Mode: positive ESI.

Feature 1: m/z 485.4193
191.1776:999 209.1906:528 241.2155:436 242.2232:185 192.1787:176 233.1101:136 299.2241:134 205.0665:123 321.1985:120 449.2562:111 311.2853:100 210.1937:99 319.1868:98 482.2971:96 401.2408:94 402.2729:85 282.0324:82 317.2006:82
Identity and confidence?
Tentative composition C29H57O5+. A better scan would help confirm this. Retention 9.4 min.

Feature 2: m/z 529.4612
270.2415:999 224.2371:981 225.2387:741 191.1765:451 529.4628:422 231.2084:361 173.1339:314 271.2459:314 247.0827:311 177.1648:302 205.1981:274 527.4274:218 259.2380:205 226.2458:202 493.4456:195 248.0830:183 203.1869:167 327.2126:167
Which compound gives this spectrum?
Tentative composition C35H61O3+. Another ion of the same compound would help confirm this. Much of the strong signal is not assigned to this ion. Retention 10.0 min.

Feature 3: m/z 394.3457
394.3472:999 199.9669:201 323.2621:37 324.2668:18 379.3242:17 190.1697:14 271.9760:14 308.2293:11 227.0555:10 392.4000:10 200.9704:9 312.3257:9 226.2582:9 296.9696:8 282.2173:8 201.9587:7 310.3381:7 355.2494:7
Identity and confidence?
Tentative composition C28H44N+. A better scan would help confirm this. Retention 10.0 min.

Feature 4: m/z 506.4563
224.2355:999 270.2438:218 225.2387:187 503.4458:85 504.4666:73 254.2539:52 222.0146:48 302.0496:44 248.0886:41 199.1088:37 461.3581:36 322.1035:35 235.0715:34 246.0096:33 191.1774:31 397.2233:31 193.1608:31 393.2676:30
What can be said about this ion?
Tentative composition C32H60NO3+. Retention 10.0 min.

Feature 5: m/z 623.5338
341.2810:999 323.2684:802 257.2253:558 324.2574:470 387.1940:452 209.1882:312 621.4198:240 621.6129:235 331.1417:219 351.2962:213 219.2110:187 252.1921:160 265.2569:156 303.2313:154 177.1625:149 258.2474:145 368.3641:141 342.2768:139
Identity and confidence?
The ion is C37H71N2O5+. A better scan would help confirm this. Retention 10.1 min.

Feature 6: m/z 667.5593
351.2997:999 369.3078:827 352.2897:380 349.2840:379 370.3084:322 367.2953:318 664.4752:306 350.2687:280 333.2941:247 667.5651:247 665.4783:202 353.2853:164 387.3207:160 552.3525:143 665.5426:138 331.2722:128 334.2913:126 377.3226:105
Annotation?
Tentative composition C39H75N2O6+. A better scan would help confirm this. Retention 10.1 min.

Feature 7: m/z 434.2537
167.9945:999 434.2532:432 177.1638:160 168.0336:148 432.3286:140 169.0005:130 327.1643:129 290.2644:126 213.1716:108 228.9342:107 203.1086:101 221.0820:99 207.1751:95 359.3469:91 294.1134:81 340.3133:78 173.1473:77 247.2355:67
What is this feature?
Tentative composition C24H36NO6+. A better scan would help confirm this. Much of the strong signal is not assigned to this ion. Retention 10.1 min.

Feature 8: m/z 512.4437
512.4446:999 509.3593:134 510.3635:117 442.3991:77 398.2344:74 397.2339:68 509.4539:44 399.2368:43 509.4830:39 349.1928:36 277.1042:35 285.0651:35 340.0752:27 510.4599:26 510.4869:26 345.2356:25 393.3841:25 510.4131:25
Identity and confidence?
Tentative composition C32H59NNaO2+. Another ion of the same compound would help confirm this. Retention 10.2 min.

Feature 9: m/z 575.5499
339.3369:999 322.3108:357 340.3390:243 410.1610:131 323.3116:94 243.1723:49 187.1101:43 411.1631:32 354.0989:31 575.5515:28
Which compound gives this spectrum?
Candidate ion formulas, none certain: C37H71N2O2+, score 0.67. Top candidate: [M+H]+ of C37H70N2O2. Under C37H71N2O2+: fragments: 339.3369 C21H43N2O+, 322.3108 C21H40NO+. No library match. Retention 10.2 min.

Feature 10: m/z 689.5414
689.5429:999[C39H74N2NaO6+ precursor] 547.4673:684 687.5283:292 575.4635:286[C34H64NaO5+] 576.4634:230[C35H62NO5+] 391.2946:201 548.4692:180 672.5185:126[C39H71NNaO6+] 392.2972:106 671.5248:91 280.2683:88 389.2761:83[C21H38N2NaO3+] 576.3513:77 386.3242:72[C22H44NO4+] 548.5073:69[C38H64N2+•] 237.2221:67[C16H29O+] 369.2955:67[C20H42NaO4+] 577.3591:63
Best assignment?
Tentative composition C39H74N2NaO6+. Another ion of the same compound would help confirm this. Retention 10.2 min.

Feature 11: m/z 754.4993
711.4537:999[C37H69NaO9P+] 613.4772:325[C37H66NaO5+] 712.4581:273 441.2377:219 591.4969:217 713.4643:190 614.4787:189[C38H64NO5+] 754.5070:184 592.4981:150 615.4883:125[C37H69NaO3P+] 631.4883:102[C37H68NaO6+] 734.5242:94 733.5410:87 752.4687:75 593.3706:70 346.2881:64 752.5008:62 345.2784:61[C23H37O2+]
Best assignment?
Tentative composition C39H74NNaO9P+. Likely class: Glycerophospholipids. Retention 10.4 min.

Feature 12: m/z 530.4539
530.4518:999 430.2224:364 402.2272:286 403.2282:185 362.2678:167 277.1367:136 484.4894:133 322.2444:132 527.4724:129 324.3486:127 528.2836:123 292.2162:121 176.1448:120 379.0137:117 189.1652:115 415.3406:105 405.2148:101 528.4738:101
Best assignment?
Tentative composition C32H61NNaO3+. Another ion of the same compound would help confirm this. Retention 10.4 min.

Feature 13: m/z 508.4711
224.2370:999[C15H30N+] 270.2423:240[C16H32NO2+] 225.2406:144 271.2448:43
What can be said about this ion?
Tentative composition C32H62NO3+. Retention 10.4 min.
Structure candidates for C32H63NO4 [M+H-H2O]+, most likely first: CCCCCCCCCCCCCCCC(=O)NC(C(=O)O)C(O)CCCCCCCCCCCCC (in silico): 16%; not listed: 84%

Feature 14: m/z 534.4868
224.2374:999[C15H30N+] 270.2417:301[C16H32NO2+] 295.2113:227 225.2434:129 282.2794:67[C18H36NO+] 225.1344:59 532.4875:41 369.2864:38 175.1575:38 271.2406:37 400.2599:35 168.0157:35 369.2515:35 532.5298:34 184.1234:30 452.1607:29 266.1151:28 272.0892:26
Identity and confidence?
A weak lead: Cer 32:0;O2, C32H65NO3, [M+Na]+. Another ion of the same compound would help confirm this. Retention 10.5 min.

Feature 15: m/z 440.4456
380.4238:999[C26H54N+] 381.4264:466 420.4164:135 383.4506:107 422.4438:105 324.3556:104 355.3157:95 222.1025:90 230.2499:88 438.3954:83 259.2457:80 438.5072:75 325.3894:72 360.2369:69 195.1362:68 355.1003:68 438.2379:62 378.3224:60
Best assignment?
Tentative composition C28H58NO2+. Retention 10.5 min.

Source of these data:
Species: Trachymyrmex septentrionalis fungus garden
MS platform: maXis
Extract: dichloromethane/methanol
Method: C18 reversed phase, ESI, maXis Q-TOF
Material: fungus garden
Data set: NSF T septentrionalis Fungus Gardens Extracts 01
